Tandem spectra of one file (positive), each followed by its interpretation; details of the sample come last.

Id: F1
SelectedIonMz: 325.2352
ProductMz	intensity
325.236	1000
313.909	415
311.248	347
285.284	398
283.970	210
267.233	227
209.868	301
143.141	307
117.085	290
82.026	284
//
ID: Ion formula C17H34NaO4+; adduct and structure open. This ion alone may not settle the call. It comes off at 6.8 min.

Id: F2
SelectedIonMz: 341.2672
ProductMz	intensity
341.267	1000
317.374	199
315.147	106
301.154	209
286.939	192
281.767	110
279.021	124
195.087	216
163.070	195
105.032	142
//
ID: Best ion formula, uncertain: C18H38NaO4+. This ion alone may not settle the call. It comes off at 6.8 min.

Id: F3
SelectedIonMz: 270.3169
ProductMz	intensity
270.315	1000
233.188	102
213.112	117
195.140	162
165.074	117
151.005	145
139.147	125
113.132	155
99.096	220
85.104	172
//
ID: Best ion formula, uncertain: C18H40N+. A better scan would help confirm this. It comes off at 6.9 min.

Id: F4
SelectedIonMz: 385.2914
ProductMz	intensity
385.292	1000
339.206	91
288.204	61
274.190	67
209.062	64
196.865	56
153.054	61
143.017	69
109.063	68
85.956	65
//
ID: Best ion formula, uncertain: C22H41O5+. A better scan would help confirm this. It comes off at 6.9 min.

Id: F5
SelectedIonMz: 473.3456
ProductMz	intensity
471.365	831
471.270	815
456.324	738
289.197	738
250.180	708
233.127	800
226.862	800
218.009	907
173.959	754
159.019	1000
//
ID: Ion formula C24H50NaO7+; adduct and structure open. This ion alone may not settle the call. Much of the strong signal is not assigned to this ion. It comes off at 6.9 min.

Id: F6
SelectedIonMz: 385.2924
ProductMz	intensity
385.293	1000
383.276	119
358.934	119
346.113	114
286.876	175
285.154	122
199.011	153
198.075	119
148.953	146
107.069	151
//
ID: Best ion formula, uncertain: C22H41O5+. A better scan would help confirm this. It comes off at 6.9 min.

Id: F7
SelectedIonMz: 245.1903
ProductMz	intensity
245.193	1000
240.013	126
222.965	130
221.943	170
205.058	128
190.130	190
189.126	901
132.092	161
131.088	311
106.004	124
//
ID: Losses from the precursor: C4H8 to 189.126. No confident formula. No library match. It comes off at 6.9 min.

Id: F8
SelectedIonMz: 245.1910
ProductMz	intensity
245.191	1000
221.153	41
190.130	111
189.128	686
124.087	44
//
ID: Ion C17H25O+, likely [M+H]+ of C17H24O; structure open. (p = 0.84). It comes off at 7.0 min.
Candidates for C17H24O [M+H]+, with the chance of each: Phantolide, CC(=O)c1cc2c(cc1C)C(C)(C)C(C)C2(C)C 19%; Celestolide, CC(=O)c1cc(C(C)(C)C)cc2c1CCC2(C)C 8%; not listed 73%
Peak formulas, by exact mass: 189.128 = C13H17O+ (loss of C4H8); 245.191 = C17H25O+ (precursor)

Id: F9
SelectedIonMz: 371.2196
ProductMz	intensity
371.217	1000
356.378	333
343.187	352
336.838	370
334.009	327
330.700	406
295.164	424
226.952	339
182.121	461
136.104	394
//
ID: Best ion formula, uncertain: C21H32NaO4+. This ion alone may not settle the call. Much of the strong signal is not assigned to this ion. It comes off at 7.0 min.

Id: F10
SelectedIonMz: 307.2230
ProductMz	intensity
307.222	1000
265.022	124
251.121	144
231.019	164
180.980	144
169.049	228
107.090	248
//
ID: Best ion formula, uncertain: C17H32NaO3+. This ion alone may not settle the call. It comes off at 7.0 min.

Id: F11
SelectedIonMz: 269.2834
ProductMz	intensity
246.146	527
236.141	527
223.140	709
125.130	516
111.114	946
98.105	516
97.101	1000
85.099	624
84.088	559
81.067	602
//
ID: Ion formula C18H37O+; adduct and structure open. Much of the strong signal is not assigned to this ion. It comes off at 7.0 min.

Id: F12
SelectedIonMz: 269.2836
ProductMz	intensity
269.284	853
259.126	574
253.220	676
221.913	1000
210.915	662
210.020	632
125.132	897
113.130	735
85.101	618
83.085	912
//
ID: Ion formula C18H37O+; adduct and structure open. A better scan would help confirm this. Much of the strong signal is not assigned to this ion. It comes off at 7.1 min.

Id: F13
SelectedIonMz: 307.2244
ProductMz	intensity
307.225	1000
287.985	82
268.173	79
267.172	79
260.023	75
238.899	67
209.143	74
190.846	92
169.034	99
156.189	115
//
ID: Ion formula C17H32NaO3+; adduct and structure open. This ion alone may not settle the call. It comes off at 7.1 min.

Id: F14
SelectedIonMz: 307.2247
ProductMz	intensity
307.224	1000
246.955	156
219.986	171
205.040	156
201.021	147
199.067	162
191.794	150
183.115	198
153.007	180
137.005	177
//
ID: Ion formula C17H32NaO3+; adduct and structure open. This ion alone may not settle the call. Much of the strong signal is not assigned to this ion. It comes off at 7.1 min.

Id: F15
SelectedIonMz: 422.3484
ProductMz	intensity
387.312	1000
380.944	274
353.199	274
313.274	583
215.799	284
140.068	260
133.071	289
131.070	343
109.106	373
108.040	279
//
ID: Best ion formula, uncertain: C22H48NO6+. A better scan would help confirm this. Much of the strong signal is not assigned to this ion. It comes off at 7.1 min.

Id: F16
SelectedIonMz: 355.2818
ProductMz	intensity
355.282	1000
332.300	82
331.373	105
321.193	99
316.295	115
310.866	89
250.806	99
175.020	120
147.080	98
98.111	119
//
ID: Best ion formula, uncertain: C21H39O4+. A better scan would help confirm this. It comes off at 7.2 min.

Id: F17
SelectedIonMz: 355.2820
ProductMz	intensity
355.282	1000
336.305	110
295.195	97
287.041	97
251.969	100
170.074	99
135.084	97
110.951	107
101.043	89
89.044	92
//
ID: Best ion formula, uncertain: C21H39O4+. A better scan would help confirm this. It comes off at 7.2 min.

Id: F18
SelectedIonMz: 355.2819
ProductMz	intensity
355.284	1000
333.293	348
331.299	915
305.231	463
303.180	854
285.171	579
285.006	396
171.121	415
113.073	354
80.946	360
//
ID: Best ion formula, uncertain: C21H39O4+. A better scan would help confirm this. Much of the strong signal is not assigned to this ion. It comes off at 7.2 min.

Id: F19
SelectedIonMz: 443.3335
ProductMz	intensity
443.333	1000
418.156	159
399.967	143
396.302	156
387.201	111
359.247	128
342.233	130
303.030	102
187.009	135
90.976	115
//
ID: Best ion formula, uncertain: C23H48NaO6+. This ion alone may not settle the call. Much of the strong signal is not assigned to this ion. It comes off at 7.3 min.

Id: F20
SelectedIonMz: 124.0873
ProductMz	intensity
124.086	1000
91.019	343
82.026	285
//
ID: Best ion formula, uncertain: C6H10N3+. A better scan would help confirm this. It comes off at 7.3 min.

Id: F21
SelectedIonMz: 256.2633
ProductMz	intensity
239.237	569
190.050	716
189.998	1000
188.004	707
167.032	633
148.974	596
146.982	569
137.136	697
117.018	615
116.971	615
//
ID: Best ion formula, uncertain: C16H34NO+. Much of the strong signal is not assigned to this ion. It comes off at 7.4 min.

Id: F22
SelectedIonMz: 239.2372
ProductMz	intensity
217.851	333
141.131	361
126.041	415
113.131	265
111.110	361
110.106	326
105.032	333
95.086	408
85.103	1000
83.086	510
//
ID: Best ion formula, uncertain: C16H31O+. Possibly formed in the source. It comes off at 7.4 min.

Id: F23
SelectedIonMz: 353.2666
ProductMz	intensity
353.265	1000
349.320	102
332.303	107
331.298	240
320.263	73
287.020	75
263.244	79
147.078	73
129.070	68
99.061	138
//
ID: Ion formula C19H38NaO4+; adduct and structure open. This ion alone may not settle the call. It comes off at 7.4 min.

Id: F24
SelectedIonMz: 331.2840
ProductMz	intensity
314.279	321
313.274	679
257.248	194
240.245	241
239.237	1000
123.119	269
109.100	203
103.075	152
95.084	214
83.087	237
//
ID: Ion C19H39O4+, likely [M+H]+ of C19H38O4; structure open. (p = 0.82). It comes off at 7.4 min.
Peak formulas, by exact mass: 103.075 = C5H11O2+; 109.100 = C8H13+; 239.237 = C16H31O+ (loss of C3H8O3); 257.248 = C16H33O2+ (loss of C3H6O2); 313.274 = C19H37O3+ (loss of H2O)

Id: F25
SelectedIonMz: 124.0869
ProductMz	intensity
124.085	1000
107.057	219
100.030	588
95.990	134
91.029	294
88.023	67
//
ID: Ion C6H10N3+, likely [M+H]+ of C6H9N3; structure open. It comes off at 7.4 min.

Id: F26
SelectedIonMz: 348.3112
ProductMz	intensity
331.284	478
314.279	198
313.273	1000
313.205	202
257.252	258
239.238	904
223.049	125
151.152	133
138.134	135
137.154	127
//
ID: Best ion formula, uncertain: C19H42NO4+. This ion alone may not settle the call. (p = 0.74). It comes off at 7.5 min.
Peak formulas, by exact mass: 239.238 = C16H31O+ (loss of C3H11NO3); 313.273 = C19H37O3+ (loss of H2O + NH3); 331.284 = C19H39O4+ (loss of NH3)

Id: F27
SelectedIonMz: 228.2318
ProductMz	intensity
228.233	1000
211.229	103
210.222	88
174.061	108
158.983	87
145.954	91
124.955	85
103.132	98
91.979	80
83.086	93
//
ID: Best ion formula, uncertain: C14H30NO+. A better scan would help confirm this. It comes off at 7.5 min.

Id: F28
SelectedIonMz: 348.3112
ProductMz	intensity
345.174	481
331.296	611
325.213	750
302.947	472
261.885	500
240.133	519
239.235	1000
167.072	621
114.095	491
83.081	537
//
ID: A weak lead: MG 16:0, C19H38O4, [M+NH4]+. Much of the strong signal is not assigned to this ion. It comes off at 7.5 min.

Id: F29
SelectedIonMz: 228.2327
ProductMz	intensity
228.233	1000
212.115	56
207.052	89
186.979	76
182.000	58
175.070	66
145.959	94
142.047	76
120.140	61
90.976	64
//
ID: Best ion formula, uncertain: C14H30NO+. A better scan would help confirm this. It comes off at 7.6 min.

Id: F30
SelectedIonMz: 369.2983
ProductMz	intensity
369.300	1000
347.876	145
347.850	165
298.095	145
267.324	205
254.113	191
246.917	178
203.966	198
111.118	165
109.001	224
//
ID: Ion formula C20H42NaO4+; adduct and structure open. This ion alone may not settle the call. Much of the strong signal is not assigned to this ion. It comes off at 7.6 min.

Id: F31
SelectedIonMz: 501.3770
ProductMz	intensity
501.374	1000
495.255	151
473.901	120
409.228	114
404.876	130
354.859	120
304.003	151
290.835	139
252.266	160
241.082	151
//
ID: Best ion formula, uncertain: C26H54NaO7+. This ion alone may not settle the call. It comes off at 7.6 min.

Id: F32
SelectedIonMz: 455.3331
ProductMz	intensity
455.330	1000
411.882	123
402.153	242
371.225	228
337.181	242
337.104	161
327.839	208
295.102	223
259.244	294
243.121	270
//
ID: Best ion formula, uncertain: C24H48NaO6+. This ion alone may not settle the call. It comes off at 7.7 min.

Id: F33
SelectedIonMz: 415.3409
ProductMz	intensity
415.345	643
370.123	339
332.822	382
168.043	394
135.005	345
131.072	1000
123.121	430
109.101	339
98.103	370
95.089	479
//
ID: Best ion formula, uncertain: C24H47O5+. A better scan would help confirm this. Much of the strong signal is not assigned to this ion. It comes off at 7.7 min.

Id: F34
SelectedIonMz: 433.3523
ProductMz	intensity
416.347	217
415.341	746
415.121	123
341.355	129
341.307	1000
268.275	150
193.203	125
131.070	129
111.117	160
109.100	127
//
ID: Ion C24H49O6+, likely [M+H]+ of C24H48O6; structure open. Likely class: Glycerolipids. (p = 0.84). It comes off at 7.7 min.
Candidates for C24H48O6 [M+H]+, with the chance of each: 3-(2,3-Dihydroxypropoxy)-2-hydroxypropyl stearate, CCCCCCCCCCCCCCCCCC(=O)OCC(O)COCC(O)CO 38%; [2-(2,3-dihydroxypropoxy)-3-hydroxypropyl] octadecanoate, CCCCCCCCCCCCCCCCCC(=O)OCC(CO)OCC(O)CO 8%; CC(C)CCCCCCCCCCCCCCC(=O)OCC(O)COCC(O)CO 8%; CCCCCCCCCCCCCCCCCC(=O)OC(CO)COCC(O)CO 5%; 2-hydroxypropyl 3-(2,3-dihydroxypropoxy)octadecanoate, CCCCCCCCCCCCCCCC(CC(=O)OCC(C)O)OCC(O)CO 4%; not listed 37%
Peak formulas, by exact mass: 111.117 = C8H15+; 131.070 = C6H11O3+; 341.307 = C21H41O3+ (loss of C3H8O3); 415.341 = C24H47O5+ (loss of H2O)

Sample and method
Study organism: Homo sapiens
Acquired on: maXis
Method: UPLC-Q-TOF maXis positive mode
Material: personal beauty product
Data set: Personal Beauty products used during T0 and T7-T9
